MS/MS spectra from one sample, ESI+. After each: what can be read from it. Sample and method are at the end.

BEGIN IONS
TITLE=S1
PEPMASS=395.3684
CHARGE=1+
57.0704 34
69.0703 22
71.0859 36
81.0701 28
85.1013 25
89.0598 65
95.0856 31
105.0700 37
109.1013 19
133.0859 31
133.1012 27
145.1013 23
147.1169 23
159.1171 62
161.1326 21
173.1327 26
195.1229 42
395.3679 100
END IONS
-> Fragments: 159.1171 C12H15+, 105.0700 C8H9+. Tentative composition C29H47+. Confidence 0.57. Retention 441 s.

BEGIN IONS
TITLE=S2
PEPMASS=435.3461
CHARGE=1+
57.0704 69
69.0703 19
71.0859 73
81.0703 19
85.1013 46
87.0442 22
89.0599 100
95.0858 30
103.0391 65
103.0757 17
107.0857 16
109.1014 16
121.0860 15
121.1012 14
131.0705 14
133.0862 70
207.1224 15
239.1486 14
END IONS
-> The ion is C27H47O4+. This scan alone may not settle the call. Confidence 0.93. Retention 442 s.
Possible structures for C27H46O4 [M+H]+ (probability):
  cholest-7-en-3beta,5alpha,6alpha,9alpha-tetrol, CC(C)CCCC(C)C1CCC2C3=CC(O)C4(O)CC(O)CCC4(C)C3(O)CCC21C: 4%
  CC(C)CCCC(C)C1CCC2C3CC(=O)OC4(O)CC(O)CCC4(C)C3CCC12C (in silico): 3%
  CC(C)CCCC(C)C1CCC2C3OC(=O)CC4C(O)C(O)CCC4(C)C3CCC12C: 3%
  none of these: 90%

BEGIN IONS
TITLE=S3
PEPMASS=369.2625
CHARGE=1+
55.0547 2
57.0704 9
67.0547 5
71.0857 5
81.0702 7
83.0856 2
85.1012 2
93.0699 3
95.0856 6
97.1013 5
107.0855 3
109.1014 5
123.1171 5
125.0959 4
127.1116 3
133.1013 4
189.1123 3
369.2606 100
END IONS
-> Small ions: 123.1171 C9H15+, 109.1014 C8H13+, 95.0856 C7H11+, 81.0702 C6H9+, 57.0704 C4H9+. Tentative formulas, best first: C21H37O5+ 0.58. Retention 443 s.

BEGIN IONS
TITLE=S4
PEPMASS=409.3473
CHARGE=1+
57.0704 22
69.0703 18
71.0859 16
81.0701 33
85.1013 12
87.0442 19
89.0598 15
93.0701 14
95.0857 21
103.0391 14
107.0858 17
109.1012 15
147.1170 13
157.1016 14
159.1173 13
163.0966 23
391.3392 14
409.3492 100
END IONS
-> Tentative composition C29H45O+. This ion alone may not settle the call. Confidence 0.77. Retention 443 s.

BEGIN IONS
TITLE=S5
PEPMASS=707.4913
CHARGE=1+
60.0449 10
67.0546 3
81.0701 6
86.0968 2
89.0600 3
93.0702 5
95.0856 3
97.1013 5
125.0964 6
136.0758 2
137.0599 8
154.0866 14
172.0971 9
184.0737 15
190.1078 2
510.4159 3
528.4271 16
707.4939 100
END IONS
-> Small ions: 172.0971 C8H14NO3+, 154.0866 C8H12NO2+, 97.1013 C7H13+, 81.0701 C6H9+, 60.0449 C2H6NO+. Retention 446 s.

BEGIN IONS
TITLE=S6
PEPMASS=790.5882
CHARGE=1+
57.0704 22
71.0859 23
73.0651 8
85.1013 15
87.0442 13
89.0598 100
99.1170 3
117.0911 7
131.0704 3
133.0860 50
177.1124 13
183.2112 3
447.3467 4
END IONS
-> Fragment formulas: 89.0598 C4H9O2+, 85.1013 C6H13+, 71.0859 C5H11+, 57.0704 C4H9+. Likely formula C39H80O14 ([M+NH4]+, ion C39H84NO14+). Likely class: Organooxygen compounds. Confidence 0.90. Retention 441 s.
Possible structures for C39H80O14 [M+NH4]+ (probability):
  CCCCCCCCCCCCCOCCOCCOCCOCCOCCOCCOCCOCCOCCOCCOCCOCCOCCO: 26%
  CC(C)CCCCCCCCCCOCCOCCOCCOCCOCCOCCOCCOCCOCCOCCOCCOCCOCCO: 5%
  none of these: 69%

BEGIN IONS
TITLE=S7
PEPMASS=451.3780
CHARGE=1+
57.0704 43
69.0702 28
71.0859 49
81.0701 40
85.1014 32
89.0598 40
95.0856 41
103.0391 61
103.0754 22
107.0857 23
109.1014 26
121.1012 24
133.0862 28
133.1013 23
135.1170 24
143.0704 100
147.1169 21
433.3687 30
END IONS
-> Neutral losses: H2O to 433.3687. Small ions: 143.0704 C7H11O3+, 103.0391 C4H7O3+, 95.0856 C7H11+, 71.0859 C5H11+, 57.0704 C4H9+. Retention 444 s.

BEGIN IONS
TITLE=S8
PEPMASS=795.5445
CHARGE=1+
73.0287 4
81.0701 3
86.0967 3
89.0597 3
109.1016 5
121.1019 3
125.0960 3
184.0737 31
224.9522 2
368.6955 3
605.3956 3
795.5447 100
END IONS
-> Small ions: 109.1016 C8H13+, 89.0597 C4H9O2+, 86.0967 C5H12N+, 81.0701 C6H9+, 73.0287 C3H5O2+. Retention 442 s.

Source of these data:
Acquired on: Q Exactive
Run type: blank
Method: C18 RP-UHPLC Q Exactive positive
Title: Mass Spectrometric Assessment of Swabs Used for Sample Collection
